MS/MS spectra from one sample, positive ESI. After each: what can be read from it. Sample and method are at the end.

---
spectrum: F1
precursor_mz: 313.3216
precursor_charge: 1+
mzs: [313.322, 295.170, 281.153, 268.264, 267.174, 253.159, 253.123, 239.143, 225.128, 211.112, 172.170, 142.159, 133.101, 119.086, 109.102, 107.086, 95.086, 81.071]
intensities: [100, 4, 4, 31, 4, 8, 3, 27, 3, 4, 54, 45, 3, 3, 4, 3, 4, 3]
annotation: ["precursor", null, null, "C17H34NO+ (loss of C2H7N)", null, null, null, null, null, null, "C10H22NO+", "C9H20N+", null, "C9H11+", "C8H13+", "C8H11+", "C7H11+", "C6H9+"]
Tentatively N-[3-(dimethylamino)propyl]tetradecanamide, CCCCCCCCCCCCCC(=O)NCCCN(C)C or a related isomer (C19H40N2O, [M+H]+). This scan alone may not settle the call. Estimated probability 0.57. Retention 583 s.
Ranked candidates for C19H40N2O [M+H]+: N-[3-(dimethylamino)propyl]tetradecanamide, CCCCCCCCCCCCCC(=O)NCCCN(C)C 57%; something else 43%

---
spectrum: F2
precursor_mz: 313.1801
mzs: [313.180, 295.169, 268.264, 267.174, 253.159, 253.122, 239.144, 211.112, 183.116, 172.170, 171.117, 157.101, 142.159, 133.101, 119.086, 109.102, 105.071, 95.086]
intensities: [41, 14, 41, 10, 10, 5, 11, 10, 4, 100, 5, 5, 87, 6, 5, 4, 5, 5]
Best ion formula, uncertain: C20H25O3+. Retention 584 s.

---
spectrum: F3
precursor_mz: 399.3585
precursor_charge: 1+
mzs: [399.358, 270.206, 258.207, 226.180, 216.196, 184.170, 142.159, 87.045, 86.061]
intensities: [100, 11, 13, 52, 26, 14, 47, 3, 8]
annotation: ["precursor", null, "C14H28NO3+", "C13H24NO2+", "C12H26NO2+", "C11H22NO+", "C9H20N+", "C4H7O2+", "C4H8NO+"]
C23H47N2O3+; most likely C23H46N2O3 as [M+H]+. No structure assigned. Estimated probability 0.82. Retention 587 s.

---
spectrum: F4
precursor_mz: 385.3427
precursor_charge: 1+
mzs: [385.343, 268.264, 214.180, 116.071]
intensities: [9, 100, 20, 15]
annotation: ["precursor", "C17H34NO+", "C12H24NO2+", "C5H10NO2+"]
Tentatively CCCCCCCCCCCCCC(=O)NCCC[N+](C)(C)CC(=O)OC or a related isomer (C22H45N2O3, [M]+). Likely class: Carboxylic acids and derivatives. Estimated probability 0.50. Retention 590 s.
Ranked candidates for C22H45N2O3 [M]+: CCCCCCCCCCCCCC(=O)NCCC[N+](C)(C)CC(=O)OC 39%; something else 61%

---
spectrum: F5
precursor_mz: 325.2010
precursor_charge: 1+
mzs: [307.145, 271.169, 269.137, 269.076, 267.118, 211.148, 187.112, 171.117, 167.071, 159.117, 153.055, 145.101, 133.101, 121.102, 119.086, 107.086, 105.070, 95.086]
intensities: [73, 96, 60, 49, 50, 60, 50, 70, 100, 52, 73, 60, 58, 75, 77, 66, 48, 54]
annotation: [null, "C18H23O2+ (loss of 3 H2O)", null, null, null, null, null, "C13H15+", "C9H11O3+", "C12H15+", "C8H9O3+", null, null, "C9H13+", "C9H11+", "C8H11+", "C8H9+", "C7H11+"]
C18H29O5+; most likely C18H28O5 as [M+H]+. No structure assigned. Estimated probability 0.85. Retention 591 s.

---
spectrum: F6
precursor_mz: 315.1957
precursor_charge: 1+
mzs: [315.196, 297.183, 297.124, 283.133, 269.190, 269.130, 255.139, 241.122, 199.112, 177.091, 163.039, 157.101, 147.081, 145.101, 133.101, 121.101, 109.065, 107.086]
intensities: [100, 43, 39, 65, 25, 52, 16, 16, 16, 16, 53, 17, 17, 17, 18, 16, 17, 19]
annotation: ["precursor", null, null, null, null, null, "C17H19O2+ (loss of C3H8O)", "C16H17O2+ (loss of C4H10O)", "C14H15O+", "C11H13O2+", "C9H7O3+", "C12H13+", "C10H11O+", null, null, "C9H13+", "C7H9O+", "C8H11+"]
Ion formula C20H27O3+; adduct and structure open. Estimated probability 1.00. Retention 593 s.

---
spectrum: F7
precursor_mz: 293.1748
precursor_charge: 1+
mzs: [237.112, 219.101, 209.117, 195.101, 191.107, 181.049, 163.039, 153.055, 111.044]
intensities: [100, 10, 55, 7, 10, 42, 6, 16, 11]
annotation: [null, "C13H15O3+ (loss of C4H10O)", "C12H17O3+ (loss of C5H8O)", "C11H15O3+ (loss of C6H10O)", "C12H15O2+", "C9H9O4+", "C9H7O3+", "C8H9O3+", "C6H7O2+"]
C17H25O4+; most likely C17H24O4 as [M+H]+. No structure assigned. Estimated probability 0.84. Retention 603 s.

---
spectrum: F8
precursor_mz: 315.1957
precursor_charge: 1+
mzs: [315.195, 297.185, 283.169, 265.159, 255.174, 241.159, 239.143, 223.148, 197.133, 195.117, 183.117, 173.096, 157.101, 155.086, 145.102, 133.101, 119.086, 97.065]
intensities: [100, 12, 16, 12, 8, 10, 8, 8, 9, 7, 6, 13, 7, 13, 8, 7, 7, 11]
annotation: ["precursor", null, null, "C19H21O+ (loss of CH6O2)", null, "C17H21O+ (loss of C3H6O2)", "C17H19O+ (loss of C3H8O2)", "C17H19+ (loss of C3H8O3)", "C15H17+", "C15H15+", "C14H15+", "C12H13O+", "C12H13+", "C12H11+", null, null, "C9H11+", "C6H9O+"]
Ion formula C20H27O3+; adduct and structure open. Estimated probability 0.99. Retention 606 s.
Ranked candidates: COC1=CC2C3CCC(=O)C3(C)CCC2C2(C)CCC(=O)C=C12 as [M+H]+ 30%; COC1=C2C(O)CC3C4CCC(=O)C4(C)CCC3C2(C)CCC1=O as [M+H-H2O]+ 11%; COC1CC(=O)C2(C)CCC3C(CC(=O)C4CC5OC5CC43C)C12 as [M+H-H2O]+ 5%; COC1=CC2=CCC3C4CCC(=O)C4(C)CC(=O)C3C2(C)CC1 as [M+H]+ 3%; something else 51%

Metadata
Source given for the study: environmental samples
MS platform: Q Exactive
Preparation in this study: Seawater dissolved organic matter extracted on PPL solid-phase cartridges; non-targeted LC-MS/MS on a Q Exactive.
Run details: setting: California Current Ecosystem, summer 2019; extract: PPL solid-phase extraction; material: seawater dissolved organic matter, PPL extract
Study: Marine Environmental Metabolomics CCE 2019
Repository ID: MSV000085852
